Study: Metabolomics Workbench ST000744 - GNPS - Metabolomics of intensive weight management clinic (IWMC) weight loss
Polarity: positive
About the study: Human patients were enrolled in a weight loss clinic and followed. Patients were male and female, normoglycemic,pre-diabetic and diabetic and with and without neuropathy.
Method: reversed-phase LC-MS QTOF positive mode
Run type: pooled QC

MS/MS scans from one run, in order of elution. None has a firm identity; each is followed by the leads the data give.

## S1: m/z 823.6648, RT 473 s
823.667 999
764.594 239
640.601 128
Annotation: Lipid SM 41:1;O2 (C46H93N2O6P, [M+Na]+); chains and positions are not fixed. Estimated probability 0.95.
Annotated peaks: m/z 823.667 C46H93N2NaO6P+ precursor; m/z 764.594 C43H84NNaO6P+ loss of C3H9N

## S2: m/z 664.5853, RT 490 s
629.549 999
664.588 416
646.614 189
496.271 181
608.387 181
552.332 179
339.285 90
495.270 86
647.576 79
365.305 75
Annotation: C41H78NO5+; most likely C41H74O5 as [M+NH4]+. No structure assigned. Class: Glycerolipids. This scan alone may not settle the call. Estimated probability 0.92.
Annotated peaks: m/z 664.588 C41H78NO5+ precursor; m/z 629.549 C41H73O4+ loss of H2O + NH3; m/z 365.305 C23H41O3+

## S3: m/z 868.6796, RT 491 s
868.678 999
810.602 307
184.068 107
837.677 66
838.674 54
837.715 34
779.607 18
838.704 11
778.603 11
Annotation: A weak lead: PC 40:0, C48H96NO8P, [M+Na]+. Estimated probability 0.58.
Annotated peaks: m/z 868.678 C48H96NNaO8P+ precursor; m/z 810.602 C44H86NNaO8P+ loss of C4H10

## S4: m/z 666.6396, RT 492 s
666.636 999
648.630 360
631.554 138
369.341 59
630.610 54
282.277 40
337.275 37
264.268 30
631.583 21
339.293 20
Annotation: Probably Cer 42:1;O3, C42H83NO4, as [M+H]+. This scan alone may not settle the call. Estimated probability 0.83.
Annotated peaks: m/z 666.636 C42H84NO4+ precursor; m/z 648.630 C42H82NO3+ loss of H2O; m/z 337.275 C21H37O3+; m/z 282.277 C18H36NO+; m/z 264.268 C18H34N+

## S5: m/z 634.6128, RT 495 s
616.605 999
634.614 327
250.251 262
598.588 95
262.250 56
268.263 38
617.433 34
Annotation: C41H80NO3+; most likely C41H79NO3 as [M+H]+. No structure assigned. Class: Sphingolipids. Estimated probability 0.99.
Annotated peaks: m/z 634.614 C41H80NO3+ precursor; m/z 616.605 C41H78NO2+ loss of H2O; m/z 598.588 C41H76NO+ loss of 2 H2O; m/z 250.251 C17H32N+

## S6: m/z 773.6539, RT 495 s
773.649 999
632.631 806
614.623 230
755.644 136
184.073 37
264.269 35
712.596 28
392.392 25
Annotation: A weak lead: PE-Cer 42:1;O2, C44H89N2O6P, [M+H]+. Estimated probability 0.70.
Annotated peaks: m/z 773.649 C44H90N2O6P+ precursor; m/z 755.644 C44H88N2O5P+ loss of H2O; m/z 632.631 C42H82NO2+; m/z 614.623 C42H80NO+; m/z 264.269 C18H34N+; m/z 184.073 C5H15NO4P+

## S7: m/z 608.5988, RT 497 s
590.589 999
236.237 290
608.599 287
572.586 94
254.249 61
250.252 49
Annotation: A weak lead: Cer 39:1;O2, C39H77NO3, [M+H]+. Estimated probability 0.61.
Annotated peaks: m/z 608.599 C39H78NO3+ precursor; m/z 590.589 C39H76NO2+ loss of H2O; m/z 254.249 C16H32NO+; m/z 250.252 C17H32N+; m/z 236.237 C16H30N+

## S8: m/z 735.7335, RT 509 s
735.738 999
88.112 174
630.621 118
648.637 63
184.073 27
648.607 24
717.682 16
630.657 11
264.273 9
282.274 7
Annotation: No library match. Tentative formulas, best first: C47H95N2O3+ (score 0.23, explains 38%). Fragments with one fitting formula: 88.112 C5H14N+.

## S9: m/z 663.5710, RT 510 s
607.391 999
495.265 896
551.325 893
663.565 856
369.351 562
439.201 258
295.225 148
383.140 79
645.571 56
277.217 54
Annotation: C45H75O3+; most likely C45H74O3 as [M+H]+. No structure assigned.

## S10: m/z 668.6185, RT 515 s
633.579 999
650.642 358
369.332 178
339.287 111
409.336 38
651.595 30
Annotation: C41H82NO5+; most likely C41H78O5 as [M+NH4]+. No structure assigned. Class: Glycerolipids. This scan alone may not settle the call. Estimated probability 0.92.
Annotated peaks: m/z 633.579 C41H77O4+ loss of H2O + NH3; m/z 339.287 C21H39O3+

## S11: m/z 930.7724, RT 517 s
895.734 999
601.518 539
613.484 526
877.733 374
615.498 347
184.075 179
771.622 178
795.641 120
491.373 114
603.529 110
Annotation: C57H104NO8+; most likely C57H100O8 as [M+NH4]+. No structure assigned. Estimated probability 0.90.
Annotated peaks: m/z 895.734 C57H99O7+ loss of H2O + NH3; m/z 877.733 C57H97O6+ loss of 2 H2O + NH3; m/z 615.498 C39H67O5+; m/z 613.484 C39H65O5+; m/z 601.518 C39H69O4+; m/z 491.373 C30H51O5+; m/z 184.075 C12H10NO+

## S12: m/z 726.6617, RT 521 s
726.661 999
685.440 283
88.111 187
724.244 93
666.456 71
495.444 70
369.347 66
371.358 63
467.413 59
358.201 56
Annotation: Best ion formula, uncertain: C44H88NO6+.

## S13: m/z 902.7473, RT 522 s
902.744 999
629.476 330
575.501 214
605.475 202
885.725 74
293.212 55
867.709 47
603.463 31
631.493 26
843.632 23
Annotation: Best ion formula, uncertain: C55H100NO8+.
Annotated peaks: m/z 902.744 C55H100NO8+ precursor; m/z 867.709 C55H95O7+ loss of H2O + NH3; m/z 631.493 C39H67O6+; m/z 629.476 C39H65O6+; m/z 605.475 C37H65O6+; m/z 603.463 C37H63O6+; m/z 575.501 C37H67O4+; m/z 293.212 C18H29O3+

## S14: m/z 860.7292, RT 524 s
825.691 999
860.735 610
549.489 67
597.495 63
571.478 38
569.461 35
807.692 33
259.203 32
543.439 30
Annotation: C53H98NO7+; most likely C53H94O7 as [M+NH4]+. No structure assigned. Class: Glycerolipids. Estimated probability 0.94.
Annotated peaks: m/z 860.735 C53H98NO7+ precursor; m/z 825.691 C53H93O6+ loss of H2O + NH3; m/z 549.489 C35H65O4+

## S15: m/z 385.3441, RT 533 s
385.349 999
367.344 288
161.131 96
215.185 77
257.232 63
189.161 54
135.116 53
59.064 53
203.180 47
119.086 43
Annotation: Best ion formula, uncertain: C27H45O+. May be an in-source fragment.

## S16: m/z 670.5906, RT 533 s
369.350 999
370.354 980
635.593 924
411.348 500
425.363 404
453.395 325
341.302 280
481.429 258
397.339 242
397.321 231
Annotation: Ion formula C42H81KNO2+; adduct and structure open. Another ion of the same compound would help confirm this.

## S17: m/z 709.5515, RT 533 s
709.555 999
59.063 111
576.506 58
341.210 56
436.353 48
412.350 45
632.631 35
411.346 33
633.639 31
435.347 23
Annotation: Best ion formula, uncertain: C47H74NaO3+. Another ion of the same compound would help confirm this.

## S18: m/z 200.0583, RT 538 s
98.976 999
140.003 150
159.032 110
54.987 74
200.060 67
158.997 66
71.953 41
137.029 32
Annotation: Probably not a sample metabolite as such: calcium adduct ion, CaC7H14NO3+. Estimated probability 0.58.

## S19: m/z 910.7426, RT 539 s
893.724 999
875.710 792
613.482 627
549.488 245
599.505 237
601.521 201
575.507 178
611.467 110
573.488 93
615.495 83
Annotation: C57H100NO7+; most likely C57H96O7 as [M+NH4]+. No structure assigned. Estimated probability 0.95.
Annotated peaks: m/z 893.724 C57H97O7+ loss of NH3; m/z 875.710 C57H95O6+ loss of H2O + NH3; m/z 615.495 C39H67O5+; m/z 613.482 C39H65O5+; m/z 611.467 C39H63O5+; m/z 601.521 C39H69O4+; m/z 599.505 C39H67O4+; m/z 573.488 C37H65O4+; m/z 549.488 C35H65O4+

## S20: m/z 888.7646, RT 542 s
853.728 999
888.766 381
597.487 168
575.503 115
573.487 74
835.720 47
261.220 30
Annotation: C55H102NO7+; most likely C55H98O7 as [M+NH4]+. No structure assigned. Class: Glycerolipids. Estimated probability 0.99.
Annotated peaks: m/z 888.766 C55H102NO7+ precursor; m/z 853.728 C55H97O6+ loss of H2O + NH3; m/z 835.720 C55H95O5+ loss of 2 H2O + NH3; m/z 575.503 C37H67O4+; m/z 573.487 C37H65O4+

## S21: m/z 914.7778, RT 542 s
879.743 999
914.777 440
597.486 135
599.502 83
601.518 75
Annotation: Best ion formula, uncertain: C57H104NO7+.
Annotated peaks: m/z 914.777 C57H104NO7+ precursor; m/z 879.743 C57H99O6+ loss of H2O + NH3; m/z 601.518 C39H69O4+; m/z 599.502 C39H67O4+; m/z 597.486 C39H65O4+

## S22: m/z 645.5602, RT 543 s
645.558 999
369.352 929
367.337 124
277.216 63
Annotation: A weak lead: CE 18:4, C45H72O2, [M+H]+. Estimated probability 0.60.
Annotated peaks: m/z 645.558 C45H73O2+ precursor; m/z 369.352 C27H45+; m/z 367.337 C27H43+; m/z 277.216 C18H29O2+

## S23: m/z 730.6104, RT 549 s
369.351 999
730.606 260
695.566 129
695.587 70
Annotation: Probably CE 22:6;O, C49H76O3, as [M+NH4]+. Estimated probability 0.84.
Annotated peaks: m/z 730.606 C49H80NO3+ precursor; m/z 369.351 C27H45+

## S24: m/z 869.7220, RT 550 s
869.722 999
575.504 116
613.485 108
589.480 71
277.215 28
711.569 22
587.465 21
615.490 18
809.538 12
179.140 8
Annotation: Best ion formula, uncertain: C55H97O7+.
Annotated peaks: m/z 869.722 C55H97O7+ precursor; m/z 613.485 C39H65O5+; m/z 589.480 C37H65O5+; m/z 587.465 C37H63O5+; m/z 575.504 C37H67O4+; m/z 277.215 C18H29O2+

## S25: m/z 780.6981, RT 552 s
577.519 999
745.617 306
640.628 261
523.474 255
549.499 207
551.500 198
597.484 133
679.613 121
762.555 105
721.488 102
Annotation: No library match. No confident formula.

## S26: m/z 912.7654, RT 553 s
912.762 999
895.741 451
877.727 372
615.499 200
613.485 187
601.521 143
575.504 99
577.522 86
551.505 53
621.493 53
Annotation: Best ion formula, uncertain: C57H102NO7+.
Annotated peaks: m/z 912.762 C57H102NO7+ precursor; m/z 895.741 C57H99O7+ loss of NH3; m/z 877.727 C57H97O6+ loss of H2O + NH3; m/z 621.493 C37H67NO6+•; m/z 615.499 C39H67O5+; m/z 613.485 C39H65O5+; m/z 601.521 C39H69O4+; m/z 575.504 C37H67O4+

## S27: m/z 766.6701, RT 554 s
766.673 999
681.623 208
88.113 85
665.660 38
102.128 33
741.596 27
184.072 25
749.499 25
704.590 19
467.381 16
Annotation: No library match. No confident formula. Fragments with one fitting formula: 102.128 C6H16N+, 88.113 C5H14N+.

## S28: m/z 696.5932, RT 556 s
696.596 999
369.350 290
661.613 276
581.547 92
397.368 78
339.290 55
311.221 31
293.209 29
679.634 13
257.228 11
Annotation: C45H78NO4+; most likely C45H74O4 as [M+NH4]+. No structure assigned. Class: Steroids and steroid derivatives. Estimated probability 0.82.
Annotated peaks: m/z 696.596 C45H78NO4+ precursor; m/z 581.547 C37H73O4+; m/z 397.368 C25H49O3+; m/z 369.350 C27H45+; m/z 339.290 C21H39O3+; m/z 311.221 C18H31O4+; m/z 293.209 C18H29O3+

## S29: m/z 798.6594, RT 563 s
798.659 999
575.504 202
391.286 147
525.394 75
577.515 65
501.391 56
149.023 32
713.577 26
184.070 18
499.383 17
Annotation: Best ion formula, uncertain: C50H88NO6+.
Annotated peaks: m/z 798.659 C50H88NO6+ precursor; m/z 577.515 C37H69O4+; m/z 575.504 C37H67O4+; m/z 525.394 C34H53O4+; m/z 501.391 C32H53O4+; m/z 391.286 C24H39O4+; m/z 149.023 C8H5O3+

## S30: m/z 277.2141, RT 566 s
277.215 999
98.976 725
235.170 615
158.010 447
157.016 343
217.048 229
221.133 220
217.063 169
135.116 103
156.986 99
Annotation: Best ion formula, uncertain: C18H29O2+. This scan alone may not settle the call.

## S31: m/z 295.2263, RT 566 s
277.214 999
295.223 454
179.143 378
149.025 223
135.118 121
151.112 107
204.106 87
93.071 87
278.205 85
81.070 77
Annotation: A weak lead: FA 18:3;O, C18H30O3, [M+H]+. Estimated probability 0.58.
Annotated peaks: m/z 295.223 C18H31O3+ precursor; m/z 277.214 C18H29O2+ loss of H2O; m/z 179.143 C12H19O+; m/z 151.112 C10H15O+; m/z 93.071 C7H9+; m/z 81.070 C6H9+

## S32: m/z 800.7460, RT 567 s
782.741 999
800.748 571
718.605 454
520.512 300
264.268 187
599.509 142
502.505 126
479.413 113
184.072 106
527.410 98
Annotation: C52H98NO4+; most likely C52H97NO4 as [M+H]+. No structure assigned. This scan alone may not settle the call. Estimated probability 0.84.
Ranked candidates for C52H97NO4 [M+H]+: 14% CCCCCC=CCC=CCCCCCCCC(=O)OCC(NC(=O)CCCCCCCCCCCCCCC)C(O)C=CCCCCCCCCCCCCC (in silico); 86% other
Annotated peaks: m/z 800.748 C52H98NO4+ precursor; m/z 782.741 C52H96NO3+ loss of H2O; m/z 264.268 C18H34N+; m/z 184.072 C9H12O4+•

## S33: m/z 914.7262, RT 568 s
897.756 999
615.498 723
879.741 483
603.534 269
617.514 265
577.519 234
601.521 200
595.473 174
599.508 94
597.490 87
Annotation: Best ion formula, uncertain: C59H96NO6+. Estimated probability 0.89.
Annotated peaks: m/z 617.514 C39H69O5+; m/z 615.498 C39H67O5+; m/z 603.534 C39H71O4+; m/z 601.521 C39H69O4+; m/z 595.473 C39H63O4+; m/z 577.519 C37H69O4+

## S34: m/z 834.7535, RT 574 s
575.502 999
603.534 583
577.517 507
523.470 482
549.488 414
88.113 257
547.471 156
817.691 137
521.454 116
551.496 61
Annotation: Best ion formula, uncertain: C52H100NO6+. Estimated probability 0.63.
Annotated peaks: m/z 603.534 C39H71O4+; m/z 577.517 C37H69O4+; m/z 575.502 C37H67O4+; m/z 549.488 C35H65O4+; m/z 547.471 C35H63O4+; m/z 523.470 C33H63O4+; m/z 521.454 C33H61O4+
